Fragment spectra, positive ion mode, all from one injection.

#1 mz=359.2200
SMALL PEAKS, <10%: 163.110, 205.126, 215.101, 243.139 [C16H19O2+], 257.152 [C17H21O2+], 279.102, 279.196 [C17H27O3+ loss of C5H4O], 285.178, 286.188, 300.194, 325.219, 328.203 [C21H28O3+•], 342.216. MID-SIZE PEAKS, 10-40%: 299.199 [C20H27O2+ loss of C2H4O2], 327.193 [C21H27O3+ loss of CH4O], 341.212 [C22H29O3+ loss of H2O]. BIG PEAKS, >40%: 359.220 [precursor].
Identity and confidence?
Tentative composition C22H31O4+. A better scan would help confirm this. RT = 4.0 min.
Structure candidates, most likely first: C=C1CC23CC1CCC2C1(C(=O)OC)CCC(=C)C(C)C1C3C(=O)OC as [M+H]+ (0.09) | Guanacastepene E, CC(=O)OC1C(=O)C2C3OCC4=C3C(C)(CCC4O)CCC2(C)C1C(C)C as [M+H-H2O]+ (0.06) | COC(=O)C=C1CC2C3CCC(=O)C3(C)CCC2C2(C)CCC(=O)CC12 as [M+H]+ (0.04) | other (0.81)

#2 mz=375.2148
SMALL PEAKS, <10%: 173.096 [C12H13O+], 215.106, 219.137 [C14H19O2+], 243.134, 269.150 [C16H22NaO2+], 269.264, 283.167, 284.166, 299.163, 301.171, 313.175, 325.175, 326.180, 373.200. MID-SIZE PEAKS, 10-40%: 311.161, 344.192. BIG PEAKS, >40%: 343.188 [C19H28NaO4+ loss of CH4O], 375.213 [precursor].
Best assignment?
Tentative composition C20H32NaO5+. A better scan would help confirm this. RT = 3.8 min

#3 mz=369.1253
SMALL PEAKS, <10%: 91.057, 141.070 [C11H9+], 154.023, 178.074, 179.085 [C14H11+], 181.103, 196.088 [C14H12O+•], 241.099, 244.056, 255.106, 256.123, 261.067 [C14H14O3P+], 268.265. MID-SIZE PEAKS, 10-40%: 165.070 [C13H9+], 166.078 [C13H10+•], 243.055, 279.077 [C14H16O4P+ loss of C7H6]. BIG PEAKS, >40%: 369.126 [precursor].
What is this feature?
Likely formula C21H21O4P ([M+H]+, ion C21H22O4P+). Likely class: Organic phosphoric acids and derivatives. RT = 7.0 min.
Structure candidates for C21H21O4P [M+H]+, most likely first: Tri-o-tolyl phosphate, Cc1ccccc1OP(=O)(Oc1ccccc1C)Oc1ccccc1C (0.21) | Tris(4-methylphenyl) phosphate, Cc1ccc(OP(=O)(Oc2ccc(C)cc2)Oc2ccc(C)cc2)cc1 (0.15) | Tri-m-Tolyl Phosphate, Cc1cccc(OP(=O)(Oc2cccc(C)c2)Oc2cccc(C)c2)c1 (0.11) | Cc1ccc(OP(=O)(Oc2cccc(C)c2)Oc2cccc(C)c2)cc1 (0.03) | other (0.50)

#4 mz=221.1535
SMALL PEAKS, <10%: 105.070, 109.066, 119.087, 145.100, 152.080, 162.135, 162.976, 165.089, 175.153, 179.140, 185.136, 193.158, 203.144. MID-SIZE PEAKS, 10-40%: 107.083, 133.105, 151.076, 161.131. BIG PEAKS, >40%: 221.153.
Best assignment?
Tentative composition C14H21O2+. This spectrum alone may not be enough to confirm it. RT = 3.9 min

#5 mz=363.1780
SMALL PEAKS, <10%: 105.072, 107.085, 123.080, 135.118 [C10H15+], 145.098, 361.158, 361.227, 363.179 [precursor]. MID-SIZE PEAKS, 10-40%: 163.113, 182.126, 185.115. BIG PEAKS, >40%: 181.122 [C11H17O2+].
Best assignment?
Tentative composition C20H27O6+. RT = 3.2 min

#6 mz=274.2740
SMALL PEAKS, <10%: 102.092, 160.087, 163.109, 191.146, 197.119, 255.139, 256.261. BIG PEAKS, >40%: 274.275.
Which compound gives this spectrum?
Composition C16H36NO2+; not identified further. RT = 3.3 min

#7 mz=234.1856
SMALL PEAKS, <10%: 104.049 [C7H6N+], 106.038, 122.059 [C7H8NO+], 139.114, 172.097. MID-SIZE PEAKS, 10-40%: 105.033 [C7H5O+], 178.124. BIG PEAKS, >40%: 234.186 [precursor].
What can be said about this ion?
[M+H]+ of C15H23NO; best candidate, uncertain: N,N-dibutylbenzamide, CCCCN(CCCC)C(=O)c1ccccc1. Likely class: Benzene and substituted derivatives. RT = 4.5 min.
Structure candidates for C15H23NO [M+H]+, most likely first: N,N-dibutylbenzamide, CCCCN(CCCC)C(=O)c1ccccc1 (0.51) | other (0.49)

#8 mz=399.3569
SMALL PEAKS, <10%: 298.304, 397.311. MID-SIZE PEAKS, 10-40%: 297.299, 399.360 [precursor]. BIG PEAKS, >40%: 296.295 [C19H38NO+].
What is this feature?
Likely pendecamaine, CCCCCCCCCCCCCCCC(=O)NCCC[N+](C)(C)CC(=O)[O-] or a close isomer (C23H46N2O3, [M+H]+). Likely class: Carboxylic acids and derivatives. RT = 5.0 min.
Structure candidates for C23H46N2O3 [M+H]+, most likely first: pendecamaine, CCCCCCCCCCCCCCCC(=O)NCCC[N+](C)(C)CC(=O)[O-] (0.80) | other (0.20)

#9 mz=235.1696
SMALL PEAKS, <10%: 105.070 [C8H9+], 107.048 [C7H7O+], 123.043, 161.094, 163.076, 165.095, 167.091, 177.085, 180.110, 203.081. MID-SIZE PEAKS, 10-40%: 179.107 [C11H15O2+ loss of C4H8]. BIG PEAKS, >40%: 235.170 [precursor].
What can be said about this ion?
[M+H]+ of C15H22O2, probably 3,5-Ditert-butyl-4-hydroxybenzaldehyde, CC(C)(C)c1cc(C=O)cc(C(C)(C)C)c1O. A better scan would help confirm this. RT = 5.3 min.
Structure candidates for C15H22O2 [M+H]+, most likely first: 3,5-Ditert-butyl-4-hydroxybenzaldehyde, CC(C)(C)c1cc(C=O)cc(C(C)(C)C)c1O (0.85) | 3,5-Di-tert-butylsalicylaldehyde, CC(C)(C)c1cc(C=O)c(O)c(C(C)(C)C)c1 (0.04) | other (0.11)

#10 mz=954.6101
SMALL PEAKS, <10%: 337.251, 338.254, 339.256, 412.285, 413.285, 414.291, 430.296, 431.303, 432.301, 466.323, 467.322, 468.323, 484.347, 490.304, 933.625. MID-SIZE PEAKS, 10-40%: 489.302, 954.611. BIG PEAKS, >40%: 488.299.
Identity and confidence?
Tentative composition C52H86N2NaO12+. What was isolated is the M+1 isotope of that ion. RT = 3.0 min

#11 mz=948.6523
SMALL PEAKS, <10%: 319.240 [C24H31+], 338.255, 414.293, 449.308, 933.629. MID-SIZE PEAKS, 10-40%: 337.252 [C24H33O+], 413.288, 431.298, 448.303, 467.318, 483.341 [C26H47N2O6+], 488.297, 931.626 [C52H87N2O12+ loss of NH3], 932.628 [C52H88N2O12+•], 948.654 [precursor]. BIG PEAKS, >40%: 412.284 [C26H38NO3+], 430.295 [C26H40NO4+], 466.316 [C26H44NO6+].
Best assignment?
Tentatively glycocholic acid, CC(CCC(=O)NCC(=O)O)C1CCC2C3C(O)CC4CC(O)CCC4(C)C3CC(O)C12C or a related isomer (C26H43NO6, [2M+NH4]+). This ion alone may not settle the call. RT = 3.0 min

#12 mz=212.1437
SMALL PEAKS, <10%: 92.052, 93.057, 103.057, 107.082, 119.072, 121.085, 134.094, 135.104, 155.070, 168.082, 171.103. MID-SIZE PEAKS, 10-40%: 169.087 [C12H11N+•], 170.097 [C12H12N+ loss of C3H6]. BIG PEAKS, >40%: 120.081 [C8H10N+ loss of C7H8], 212.144 [precursor].
What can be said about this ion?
[M+H]+ of C15H17N; best candidate, uncertain: N-phenyl-4-propan-2-ylaniline, CC(C)c1ccc(Nc2ccccc2)cc1. Likely class: Benzene and substituted derivatives. RT = 6.3 min.
Structure candidates for C15H17N [M+H]+, most likely first: N-phenyl-4-propan-2-ylaniline, CC(C)c1ccc(Nc2ccccc2)cc1 (0.67) | other (0.33)

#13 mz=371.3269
SMALL PEAKS, <10%: 128.060, 131.086 [C10H11+], 159.117 [C12H15+], 224.152, 267.211. MID-SIZE PEAKS, 10-40%: 107.085 [C8H11+], 109.102 [C8H13+], 119.086 [C9H11+], 143.089, 145.101 [C11H13+], 146.104, 185.134 [C14H17+], 187.151, 269.263, 286.225, 343.186. BIG PEAKS, >40%: 268.264 [C17H34NO+], 285.220.
Which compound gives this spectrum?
Composition C21H43N2O3+; not identified further. A better scan would help confirm this. RT = 3.8 min

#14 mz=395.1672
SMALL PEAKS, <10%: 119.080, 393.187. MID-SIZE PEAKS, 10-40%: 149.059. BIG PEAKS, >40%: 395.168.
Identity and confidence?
Composition C18H28NaO8+; not identified further. This ion alone may not settle the call. RT = 3.4 min

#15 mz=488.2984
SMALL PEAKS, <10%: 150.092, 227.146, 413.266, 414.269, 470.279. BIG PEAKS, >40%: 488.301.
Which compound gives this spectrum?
Tentatively glycocholic acid, CC(CCC(=O)NCC(=O)O)C1CCC2C3C(O)CC4CC(O)CCC4(C)C3CC(O)C12C or a related isomer (C26H43NO6, [M+Na]+). RT = 3.1 min

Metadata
Sample origin: Cyanobacteria
MS platform: maXis
Study: Cyanobacteria Plate 32 33 34
Keywords: cyanobacterial extracts
